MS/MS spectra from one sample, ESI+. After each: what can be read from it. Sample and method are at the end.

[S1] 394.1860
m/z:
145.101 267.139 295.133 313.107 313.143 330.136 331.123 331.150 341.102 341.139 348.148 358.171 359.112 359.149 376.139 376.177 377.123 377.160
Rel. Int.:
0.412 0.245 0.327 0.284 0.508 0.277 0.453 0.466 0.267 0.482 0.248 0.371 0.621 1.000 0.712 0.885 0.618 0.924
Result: Losses from the precursor: NH3 to 377.160, H2O + NH3 to 359.149. Small ions: 145.101 C11H13+. No formula scored well. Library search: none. Elutes at 284 s.

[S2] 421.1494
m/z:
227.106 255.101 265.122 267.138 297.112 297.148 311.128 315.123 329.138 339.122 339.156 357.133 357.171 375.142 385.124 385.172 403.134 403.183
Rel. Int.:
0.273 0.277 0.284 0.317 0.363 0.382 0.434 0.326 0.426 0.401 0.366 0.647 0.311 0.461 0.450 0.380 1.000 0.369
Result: Ion formula C21H25O9+; adduct and structure open. Estimated probability 0.92. Elutes at 284 s.
Assigned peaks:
  m/z 227.106 C15H15O2+
  m/z 255.101 C16H15O3+
  m/z 265.122 C18H17O2+
  m/z 267.138 C18H19O2+
  m/z 297.112 C18H17O4+
  m/z 297.148 C19H21O3+
  m/z 311.128 C19H19O4+
  m/z 315.123 C18H19O5+
  m/z 329.138 C19H21O5+ (loss of C2H4O4)
  m/z 339.122 C20H19O5+ (loss of CH6O4)
  m/z 357.133 C20H21O6+ (loss of CH2O2 + H2O)

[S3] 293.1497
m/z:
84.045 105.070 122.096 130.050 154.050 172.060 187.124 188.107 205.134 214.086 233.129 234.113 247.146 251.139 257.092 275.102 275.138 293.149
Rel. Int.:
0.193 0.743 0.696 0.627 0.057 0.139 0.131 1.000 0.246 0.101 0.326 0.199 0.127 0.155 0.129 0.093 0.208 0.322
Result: [M+H]+ of C15H20N2O4; best candidate, uncertain: 2-acetamido-5-oxo-5-(2-phenylethylamino)pentanoic acid, CC(=O)NC(CCC(=O)NCCc1ccccc1)C(=O)O. Class: Carboxylic acids and derivatives. Estimated probability 0.70. Elutes at 291 s.
Candidates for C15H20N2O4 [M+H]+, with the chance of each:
  2-acetamido-5-oxo-5-(2-phenylethylamino)pentanoic acid, CC(=O)NC(CCC(=O)NCCc1ccccc1)C(=O)O: 0.70
  other: 0.30
Assigned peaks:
  m/z 84.045 C4H6NO+
  m/z 105.070 C8H9+
  m/z 122.096 C8H12N+
  m/z 130.050 C5H8NO3+
  m/z 154.050 C7H8NO3+
  m/z 172.060 C7H10NO4+
  m/z 188.107 C12H14NO+
  m/z 205.134 C12H17N2O+ (loss of C3H4O3)
  m/z 214.086 C13H12NO2+ (loss of C2H9NO2)
  m/z 233.129 C13H17N2O2+ (loss of C2H4O2)
  m/z 234.113 C13H16NO3+ (loss of C2H5NO)
  m/z 251.139 C13H19N2O3+ (loss of C2H2O)
  m/z 293.149 precursor

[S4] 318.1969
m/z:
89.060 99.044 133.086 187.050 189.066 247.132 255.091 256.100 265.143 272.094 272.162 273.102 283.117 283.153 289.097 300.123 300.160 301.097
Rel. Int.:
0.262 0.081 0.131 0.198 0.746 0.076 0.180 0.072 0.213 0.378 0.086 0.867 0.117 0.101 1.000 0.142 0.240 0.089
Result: Small ions: 99.044 C5H7O2+, 89.060 C4H9O2+. Possible markers: 89.060 (polyethylene glycol unit). No formula scored well. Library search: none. Elutes at 286 s.

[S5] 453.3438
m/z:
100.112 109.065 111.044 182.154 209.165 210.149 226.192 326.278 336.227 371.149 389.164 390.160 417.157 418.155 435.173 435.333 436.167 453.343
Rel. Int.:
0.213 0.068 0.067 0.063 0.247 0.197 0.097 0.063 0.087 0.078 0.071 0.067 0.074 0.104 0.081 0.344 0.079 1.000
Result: Tentative composition C24H45N4O4+. Estimated probability 0.58. Elutes at 283 s.
Assigned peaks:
  m/z 100.112 C6H14N+
  m/z 109.065 C7H9O+
  m/z 111.044 C6H7O2+
  m/z 182.154 C11H20NO+
  m/z 209.165 C12H21N2O+
  m/z 210.149 C12H20NO2+
  m/z 226.192 C12H24N3O+
  m/z 336.227 C18H30N3O3+
  m/z 435.333 C24H43N4O3+ (loss of H2O)
  m/z 453.343 precursor

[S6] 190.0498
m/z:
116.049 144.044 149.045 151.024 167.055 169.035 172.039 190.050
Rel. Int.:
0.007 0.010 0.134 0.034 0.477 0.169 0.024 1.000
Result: Ion formula C10H8NO3+; adduct and structure open. Elutes at 286 s.

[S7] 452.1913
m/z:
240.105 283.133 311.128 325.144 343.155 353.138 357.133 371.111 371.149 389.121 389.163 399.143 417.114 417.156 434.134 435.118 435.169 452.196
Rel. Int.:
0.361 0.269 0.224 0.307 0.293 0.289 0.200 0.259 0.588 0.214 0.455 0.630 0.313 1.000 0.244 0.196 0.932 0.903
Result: No formula scored well. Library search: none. Elutes at 289 s.

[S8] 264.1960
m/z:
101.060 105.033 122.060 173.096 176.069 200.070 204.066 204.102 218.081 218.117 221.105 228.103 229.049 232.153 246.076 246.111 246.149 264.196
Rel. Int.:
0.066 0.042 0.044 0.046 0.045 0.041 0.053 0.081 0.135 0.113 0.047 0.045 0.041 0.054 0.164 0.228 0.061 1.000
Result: Tentative composition C16H26NO2+. Elutes at 283 s.

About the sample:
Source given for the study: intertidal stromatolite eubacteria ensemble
Acquired on: Q Exactive
Method: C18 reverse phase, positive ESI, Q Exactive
Material: pool water (dissolved organic matter)
Extract: methanol (100%)
Setting: stromatolite barrage pool
Site: S4
Study: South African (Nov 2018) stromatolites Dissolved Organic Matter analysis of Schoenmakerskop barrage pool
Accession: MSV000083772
